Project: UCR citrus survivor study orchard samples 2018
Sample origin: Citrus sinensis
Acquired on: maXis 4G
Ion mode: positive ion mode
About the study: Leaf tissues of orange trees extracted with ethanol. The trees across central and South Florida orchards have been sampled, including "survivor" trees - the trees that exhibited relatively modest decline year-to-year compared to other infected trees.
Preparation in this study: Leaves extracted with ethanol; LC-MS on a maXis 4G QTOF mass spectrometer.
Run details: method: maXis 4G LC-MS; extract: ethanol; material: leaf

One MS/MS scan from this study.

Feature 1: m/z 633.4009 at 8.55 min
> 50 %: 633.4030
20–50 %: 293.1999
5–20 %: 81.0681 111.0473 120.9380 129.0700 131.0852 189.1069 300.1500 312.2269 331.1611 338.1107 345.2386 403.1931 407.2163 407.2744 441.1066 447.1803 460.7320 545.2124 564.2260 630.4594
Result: Ion formula probably C36H57O9+. Another ion of the same compound would help confirm this.
